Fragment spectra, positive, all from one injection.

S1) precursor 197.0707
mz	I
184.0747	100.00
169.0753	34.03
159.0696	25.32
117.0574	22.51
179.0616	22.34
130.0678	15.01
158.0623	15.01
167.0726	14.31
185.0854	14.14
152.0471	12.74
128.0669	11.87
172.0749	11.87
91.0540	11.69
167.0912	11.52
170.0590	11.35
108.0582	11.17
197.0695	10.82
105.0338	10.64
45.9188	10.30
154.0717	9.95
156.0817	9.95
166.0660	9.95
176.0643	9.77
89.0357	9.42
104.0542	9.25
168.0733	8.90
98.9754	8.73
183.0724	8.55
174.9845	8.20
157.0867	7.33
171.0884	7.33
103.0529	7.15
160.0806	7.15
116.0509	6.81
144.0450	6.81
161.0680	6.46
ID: Losses from the precursor: HCN to 170.0590, CO to 169.0753. By mass alone: 91.0540 C7H7+. No formula scored well. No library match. Elutes at 234 s.

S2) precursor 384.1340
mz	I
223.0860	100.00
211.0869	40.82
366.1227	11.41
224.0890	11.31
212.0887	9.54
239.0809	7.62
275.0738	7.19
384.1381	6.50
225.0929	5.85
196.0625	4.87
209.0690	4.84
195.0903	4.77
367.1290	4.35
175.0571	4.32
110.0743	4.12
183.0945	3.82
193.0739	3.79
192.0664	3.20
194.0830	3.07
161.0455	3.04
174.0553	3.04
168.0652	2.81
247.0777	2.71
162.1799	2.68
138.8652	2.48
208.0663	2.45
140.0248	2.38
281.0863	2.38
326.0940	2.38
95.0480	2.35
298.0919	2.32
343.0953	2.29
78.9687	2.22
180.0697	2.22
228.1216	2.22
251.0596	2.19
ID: Losses from the precursor: H2O to 366.1227. No formula scored well. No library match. Elutes at 239 s.

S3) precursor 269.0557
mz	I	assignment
179.0604	100.00	C12H7N2+ (loss of C2H2O4)
226.0387	55.47
152.0510	37.04
209.0349	31.03
223.0513	30.69	C13H7N2O2+ (loss of CH2O2)
251.0444	30.47
170.0490	25.37
222.0560	24.35
194.0475	21.40
180.0623	20.28
210.0456	16.31
227.0407	16.20
129.0469	14.83
155.0604	14.27	C10H7N2+
252.0479	13.82
128.0514	12.92
153.0438	12.79
184.0703	12.12
178.0510	12.01
212.0620	11.55
224.0555	10.53
182.0509	10.19
169.0396	9.63
65.9268	9.06
195.0538	9.06
159.0563	8.83
100.1159	8.61
173.0365	8.15
207.0639	8.15
238.0387	7.93
169.1079	7.70
183.0564	7.70	C11H7N2O+ (loss of C3H2O3)
145.0579	7.48
172.0573	7.25
238.0638	7.25
118.0620	7.14
ID: [M+H]+ of C14H8N2O4; a weak lead is Phenazine-1,6-dicarboxylic acid, O=C(O)c1cccc2nc3c(C(=O)O)cccc3nc12 or something close to it. Elutes at 253 s.
Structure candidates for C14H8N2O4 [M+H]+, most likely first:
- Phenazine-1,6-dicarboxylic acid, O=C(O)c1cccc2nc3c(C(=O)O)cccc3nc12 (40%)
- phenazine-1,8-dicarboxylic acid, O=C(O)c1ccc2nc3cccc(C(=O)O)c3nc2c1 (12%)
- phenazine-1,7-dicarboxylic acid, O=C(O)c1ccc2nc3c(C(=O)O)cccc3nc2c1 (10%)
- phenazine-1,9-dicarboxylic acid, O=C(O)c1cccc2nc3cccc(C(=O)O)c3nc12 (9%)
- other (29%)

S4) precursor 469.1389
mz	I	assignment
246.0623	100.00
247.0673	25.63
432.8325	11.48
231.1069	11.00
229.0866	10.85
159.0777	10.22
338.1883	10.22
78.8752	9.59
288.0107	9.59
354.1724	9.59
378.9451	9.59
127.0500	9.44	C5H7N2O2+
202.1012	9.12
189.0812	8.81
311.0374	8.81
340.1836	8.81
58.0869	8.65
369.1140	8.65
405.1350	8.65
245.0301	8.49
255.1457	8.33
325.1526	8.33
190.0610	8.02	C9H8N3O2+
414.9768	8.02
249.1516	7.86
467.0608	7.70
255.1235	7.55
327.1378	7.39	C19H15N6+
390.0616	7.39
316.9535	6.92
287.1747	6.60
301.1384	6.60
335.7289	6.60
466.2792	6.60
348.9618	6.45
466.0947	6.45
ID: Tentative composition C26H18N6NaO2+. Another ion of the same compound would help confirm this. Elutes at 259 s.

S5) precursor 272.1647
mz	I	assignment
272.1656	100.00	C17H22NO2+ precursor
172.0766	76.46	C11H10NO+
159.0684	66.99
173.0808	23.99
158.0603	16.82	C10H8NO+
184.0772	14.25	C12H10NO+ (loss of C5H12O)
200.0638	12.68
160.0697	12.23
176.0688	10.94
198.0910	10.48	C13H12NO+ (loss of C4H10O)
216.1031	10.02	C13H14NO2+ (loss of C4H8)
145.0530	9.83
183.0693	9.83
201.0698	9.28
210.0934	7.81
254.1522	7.54	C17H20NO+ (loss of H2O)
196.0842	7.17
231.1045	6.80
207.0517	6.71
202.0912	6.43
120.0446	6.25	C7H6NO+
162.0557	6.16	C9H8NO2+
225.1180	6.07
228.0984	6.07
144.0455	5.88	C9H6NO+
152.0526	5.88
105.0729	5.79
199.1061	5.79
174.0455	5.70
121.0508	5.61
264.2890	5.61
214.0868	5.51	C13H12NO2+ (loss of C4H10)
173.1126	5.42
174.0974	5.42
196.1356	5.42
170.0842	5.33
ID: C17H22NO2+; most likely C17H21NO2 as [M+H]+. No structure assigned. Elutes at 290 s.

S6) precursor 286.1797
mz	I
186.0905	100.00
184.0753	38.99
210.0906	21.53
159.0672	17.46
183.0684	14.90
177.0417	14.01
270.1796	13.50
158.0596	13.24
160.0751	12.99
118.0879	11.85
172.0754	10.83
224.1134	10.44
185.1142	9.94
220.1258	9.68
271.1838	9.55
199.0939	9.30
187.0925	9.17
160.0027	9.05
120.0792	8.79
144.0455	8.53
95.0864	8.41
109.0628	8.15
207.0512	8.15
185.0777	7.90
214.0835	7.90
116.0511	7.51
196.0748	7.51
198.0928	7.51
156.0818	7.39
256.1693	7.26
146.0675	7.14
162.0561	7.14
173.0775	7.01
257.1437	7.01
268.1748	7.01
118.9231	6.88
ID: Tentative formulas, best first: C18H24NO2+ (score 0.77, explains 52%). Top candidate: [M+H]+ of C18H23NO2. If C18H24NO2+: peaks explained: 256.1693 C17H22NO+, 198.0928 C13H12NO+, 186.0905 C12H12NO+, 184.0753 C12H10NO+, 172.0754 C11H10NO+, 162.0561 C9H8NO2+, 160.0751 C10H10NO+, 158.0596 C10H8NO+, 156.0818 C11H10N+, 144.0455 C9H6NO+, 95.0864 C7H11+. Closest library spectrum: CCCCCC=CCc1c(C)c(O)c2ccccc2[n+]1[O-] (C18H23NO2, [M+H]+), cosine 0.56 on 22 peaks; too weak to name it. Elutes at 295 s.

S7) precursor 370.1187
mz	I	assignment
209.0699	100.00	C13H9N2O+
174.0550	67.58	C10H8NO2+
197.0713	56.45	C12H9N2O+
162.0539	26.64	C9H8NO2+
198.0720	21.04
352.1074	20.30	C22H14N3O2+ (loss of H2O)
175.0558	19.37
324.1082	19.37
169.0759	17.50	C11H9N2+
202.1522	14.15
335.0957	13.22
260.2291	12.10
136.9302	11.73
207.1314	11.73
205.0596	11.55	C10H9N2O3+
210.0730	11.18
287.9401	11.18
307.6831	11.18
160.1059	10.99
205.0795	10.80
128.0626	10.43
259.1240	10.43
169.0950	10.24
199.0805	10.24
211.1012	10.24
119.0880	10.06
181.0768	10.06	C12H9N2+
173.0286	9.87
146.0586	9.31
47.9176	9.12
156.1118	8.94
356.1109	8.75
223.0940	8.38
335.2231	8.19
89.9648	8.01
120.0444	8.01	C7H6NO+
ID: Tentative composition C22H16N3O3+. Elutes at 312 s.

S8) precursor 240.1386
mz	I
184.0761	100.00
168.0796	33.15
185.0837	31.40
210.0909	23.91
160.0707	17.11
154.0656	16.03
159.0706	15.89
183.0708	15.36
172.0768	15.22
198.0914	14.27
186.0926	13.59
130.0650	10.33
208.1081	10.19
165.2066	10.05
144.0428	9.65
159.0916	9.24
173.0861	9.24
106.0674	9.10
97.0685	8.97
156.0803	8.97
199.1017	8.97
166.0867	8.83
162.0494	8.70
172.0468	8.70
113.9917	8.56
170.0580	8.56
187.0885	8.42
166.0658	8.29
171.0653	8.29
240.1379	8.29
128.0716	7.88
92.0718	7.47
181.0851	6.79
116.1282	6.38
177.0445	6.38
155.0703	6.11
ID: Losses from the precursor: C3H6 to 198.0914, C4H8 to 184.0761, C5H8 to 172.0768. Tentative formulas, best first: C16H18NO+ (score 0.86, explains 59%). Top candidate: [M+H]+ of C16H17NO. If C16H18NO+: peaks explained: 210.0909 C14H12NO+, 198.0914 C13H12NO+, 186.0926 C12H12NO+, 184.0761 C12H10NO+, 172.0768 C11H10NO+, 168.0796 C12H10N+, 166.0658 C12H8N+, 156.0803 C11H10N+, 154.0656 C11H8N+, 130.0650 C9H8N+. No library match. Elutes at 313 s.

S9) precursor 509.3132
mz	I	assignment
266.1511	100.00	C16H21NNaO+
267.1553	17.02
284.1594	14.79
244.1698	14.38	C16H22NO+
216.1361	9.13	C12H19NNaO+
149.0139	8.72
159.0663	8.30
212.0988	7.75
301.1593	7.75	C22H21O+
183.0726	7.60
393.1853	7.60	C26H26NaO2+
269.1777	7.33
105.0706	7.19	C8H9+
124.0897	7.19
175.1163	7.19
265.1747	7.06
202.1183	6.92
264.1318	6.77
399.0526	6.77
246.9789	6.64
175.0636	6.50
403.0374	6.50
469.0308	6.50
307.1777	6.36	C18H24N2NaO+
378.9298	6.36
305.0075	6.23
162.0561	6.09	C9H8NO2+
268.1581	6.09
367.1434	6.09	C22H20N2NaO2+
286.1584	5.95
343.1822	5.95	C23H23N2O+
259.1240	5.67	C18H15N2+
337.1986	5.67
392.1808	5.67
164.9308	5.53
182.0841	5.53
ID: [2M+Na]+ of C16H21NO, probably HHQ, CCCCCCCc1cc(=O)c2ccccc2[nH]1. Likely class: Quinolines and derivatives. Another ion of the same compound would help confirm this. Elutes at 325 s.

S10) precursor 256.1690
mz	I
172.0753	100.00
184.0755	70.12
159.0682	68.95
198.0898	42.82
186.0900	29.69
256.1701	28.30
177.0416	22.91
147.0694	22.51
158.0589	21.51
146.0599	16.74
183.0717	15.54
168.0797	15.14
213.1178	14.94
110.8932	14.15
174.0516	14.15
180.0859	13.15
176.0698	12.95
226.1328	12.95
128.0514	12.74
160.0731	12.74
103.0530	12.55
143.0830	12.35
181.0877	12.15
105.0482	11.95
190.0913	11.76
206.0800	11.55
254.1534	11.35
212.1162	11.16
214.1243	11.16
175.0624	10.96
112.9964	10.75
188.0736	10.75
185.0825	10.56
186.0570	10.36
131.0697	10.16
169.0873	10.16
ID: Tentative formulas, best first: C17H22NO+ (score 0.91, explains 56%). Top candidate: [M+H]+ of C17H21NO. If C17H22NO+: main product ions: 214.1243 C14H16NO+, 198.0898 C13H12NO+, 186.0900 C12H12NO+, 184.0755 C12H10NO+, 172.0753 C11H10NO+, 168.0797 C12H10N+, 158.0589 C10H8NO+, 146.0599 C9H8NO+, 103.0530 C8H7+. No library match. Elutes at 341 s.

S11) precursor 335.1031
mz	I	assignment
162.0553	100.00	C9H8NO2+
174.0549	32.18	C10H8NO2+
144.0437	24.69	C9H6NO+
164.0667	19.30
315.2104	14.95
178.0273	13.05
97.1018	12.70
235.0829	12.70
191.0464	11.83	C9H7N2O3+
115.0405	11.65
215.0854	11.48	C17H11+
159.0689	10.96
287.0943	10.78
163.0586	10.61
176.1491	9.74
245.0118	9.74
249.0108	9.74
172.0913	9.56
83.0352	9.39
158.0602	9.39	C10H8NO+
222.0739	9.22
256.1091	9.22
235.1408	9.05
178.0458	8.87
230.1502	8.87
91.0504	8.52
246.0491	8.52
318.0768	8.35	C19H12NO4+ (loss of NH3)
275.0903	8.17
246.9292	8.00
232.9179	7.65
219.0921	7.48	C15H11N2+
101.9101	6.96
81.0707	6.61
152.0652	5.91
226.0672	5.91
ID: Tentative composition C19H15N2O4+. Elutes at 342 s.

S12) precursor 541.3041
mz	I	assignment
282.1478	100.00
286.1789	58.74
283.1505	26.34
284.1645	21.84
260.1642	11.41
241.0422	8.23
285.1872	8.12	C19H25O2+
102.0928	7.68
283.1169	7.35
229.7554	7.24
282.1883	7.24
284.1112	7.24
187.1458	7.14
252.7987	7.03
210.0686	6.81
353.2534	6.81
187.1050	6.37	C6H16N2NaO3+
176.0700	6.26	C10H10NO2+
159.0840	6.04
202.0846	5.93
184.9387	5.71
324.1754	5.71	C24H22N+
351.2089	5.71
159.9728	5.60
280.1413	5.60
433.7601	5.60
390.9933	5.49
195.1012	5.38	C11H15O3+
287.0303	5.27
329.1837	5.27
95.0831	5.16
150.0813	5.16
175.0559	5.16
185.0820	5.16	C9H13O4+
320.1542	5.16
445.2661	5.16	C32H33N2+ (loss of H9NaO4)
ID: Tentative composition C32H42N2NaO4+. Another ion of the same compound would help confirm this. Elutes at 348 s.

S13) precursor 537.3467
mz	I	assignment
268.1672	100.00	C16H23NNaO+
270.1832	52.00
269.1729	28.32
202.1069	19.67
260.1622	17.20	C14H23NNaO2+
184.0786	12.55
298.1929	9.83
261.1694	9.31
268.0536	9.19
521.3287	8.92
153.0987	8.80	C6H14N2NaO+
271.1900	8.80
289.1285	8.67
135.1172	8.02	C10H15+
273.1939	7.89
274.1821	7.76	C17H24NO2+
277.1544	7.64	C18H22NaO+
436.1599	7.64
281.1632	7.37
338.2286	7.37
481.2669	7.37
317.2013	7.24
327.1451	7.24	C20H20N2NaO+
148.0714	7.12
159.0719	6.99
225.1115	6.85
268.1219	6.85
349.9950	6.47
390.8002	6.47
354.1314	6.34
438.1840	6.34
520.5211	6.34
262.1491	6.21
289.0204	6.21
284.1778	6.08
359.2221	6.08
ID: Tentative composition C34H46N2NaO2+. Another ion of the same compound would help confirm this. Elutes at 363 s.

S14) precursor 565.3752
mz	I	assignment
294.1836	100.00
288.1987	61.18
272.2008	22.09
274.1941	21.86
292.1668	20.47	C18H23NNaO+
158.0651	17.68
383.0233	15.34
333.1808	14.65	C21H26NaO2+
275.1561	14.42	C19H19N2+
175.0637	14.18
273.2029	13.72
98.9261	13.49
344.9521	13.49
290.1978	13.26
291.1875	13.26	C20H23N2+
191.1754	12.79
295.1870	12.79
105.9671	12.56
169.1752	12.56
216.1127	12.32
477.2159	12.32
209.1476	12.09
223.0762	12.09	C15H11O2+
391.1384	12.09
276.1561	11.86
257.1025	11.40
313.1995	11.40
149.0116	11.16
332.1403	11.16
211.9772	10.93
221.9968	10.93
408.1659	10.93
261.8093	10.70
296.1902	10.70
59.9654	10.47
275.2122	10.47	C17H27N2O+
ID: Tentative composition C36H50N2NaO2+. Another ion of the same compound would help confirm this. Elutes at 376 s.

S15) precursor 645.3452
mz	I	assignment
353.2281	100.00
645.3457	96.00	C30H54NaO13+ precursor
315.1050	55.81
499.2839	30.59	C24H44NaO9+
476.2173	19.18
288.1951	18.44
354.2348	15.77
329.1567	14.69	C14H26NaO7+
500.2987	12.01
503.2568	10.07
288.2740	9.95
355.2382	9.83
171.0644	8.86	C8H11O4+
511.0811	8.37
169.0486	8.13
504.6795	8.13
260.1617	8.01
186.0810	7.65
194.1747	7.53
99.0843	7.40
278.9876	7.40
629.2696	7.40
643.0472	7.40
183.1056	7.16
480.9879	7.04
243.8834	6.92
266.1466	6.92
211.1358	6.79
333.1184	6.79
382.8286	6.68
294.1766	6.56
487.2380	6.56	C20H39O13+
203.1284	6.31	C10H19O4+
448.9939	6.31
123.1173	6.19	C9H15+
187.0585	6.07	C6H12NaO5+
ID: Tentative composition C30H54NaO13+. Elutes at 377 s.

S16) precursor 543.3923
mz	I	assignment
272.2014	100.00	C18H26NO+
270.1841	62.60	C18H24NO+
273.2036	45.34
271.1889	15.62
288.1943	13.24	C18H26NO2+
272.2586	11.71	C16H34NO2+
187.0014	10.60
216.1243	10.46
386.9781	10.04
267.1951	9.48
303.1045	9.34
319.1693	9.20	C22H23O2+
269.7226	8.92
99.0467	8.79
48.9190	8.65
272.8461	8.65
409.0979	8.23
255.0696	8.09
318.1403	8.09
46.0510	7.95
393.1222	7.67
278.9378	7.53
202.8311	7.39
392.1453	7.25
224.2742	7.11
252.8932	7.11
269.0114	7.11
274.2108	6.98
401.8768	6.84
507.2698	6.84
289.2097	6.70
424.6787	6.56
285.2046	6.27
280.3007	6.14	C19H38N+
264.2658	6.00
260.0656	5.86
ID: Tentative composition C36H51N2O2+. A better scan would help confirm this. Elutes at 383 s.

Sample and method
Study organism: Homo sapiens
Acquired on: maXis
Preparation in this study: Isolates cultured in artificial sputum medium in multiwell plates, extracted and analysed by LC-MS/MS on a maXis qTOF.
Medium: artificial sputum medium
Material: culture
Project: CF Strains ASM Media
